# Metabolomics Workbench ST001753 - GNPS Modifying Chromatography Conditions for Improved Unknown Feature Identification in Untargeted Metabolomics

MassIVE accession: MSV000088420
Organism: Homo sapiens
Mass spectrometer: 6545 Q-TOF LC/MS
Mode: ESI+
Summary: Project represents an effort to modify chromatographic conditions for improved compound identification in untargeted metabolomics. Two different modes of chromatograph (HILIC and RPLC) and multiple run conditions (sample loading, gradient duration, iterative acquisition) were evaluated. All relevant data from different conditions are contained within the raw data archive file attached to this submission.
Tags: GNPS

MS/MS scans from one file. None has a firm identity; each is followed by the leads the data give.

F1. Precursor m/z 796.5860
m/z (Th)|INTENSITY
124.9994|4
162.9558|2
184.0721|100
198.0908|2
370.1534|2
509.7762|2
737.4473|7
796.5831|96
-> Tentative composition C45H83NO8P+. Likely class: Glycerophospholipids. Estimated probability 0.88.
Fragment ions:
  184.0721 = C5H15NO4P+
  796.5831 = C45H83NO8P+ (precursor)

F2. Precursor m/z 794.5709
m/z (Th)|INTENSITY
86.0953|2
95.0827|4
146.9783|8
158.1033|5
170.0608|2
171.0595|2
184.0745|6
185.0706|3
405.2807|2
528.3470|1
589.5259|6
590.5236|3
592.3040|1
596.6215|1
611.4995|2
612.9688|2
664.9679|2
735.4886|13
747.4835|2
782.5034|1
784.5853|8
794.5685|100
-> Tentative composition C45H81NO8P+.

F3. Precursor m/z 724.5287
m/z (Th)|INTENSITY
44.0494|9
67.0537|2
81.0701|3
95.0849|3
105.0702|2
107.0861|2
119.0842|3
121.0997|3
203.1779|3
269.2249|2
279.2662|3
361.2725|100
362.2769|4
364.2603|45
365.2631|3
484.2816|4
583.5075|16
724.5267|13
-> Tentatively the lipid PE O-36:5 (C41H74NO7P, [M+H]+). Estimated probability 0.58.
Fragment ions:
  44.0494 = C2H6N+
  361.2725 = C23H37O3+
  364.2603 = C18H39NO4P+
  583.5075 = C39H67O3+
  724.5267 = C41H75NO7P+ (precursor)
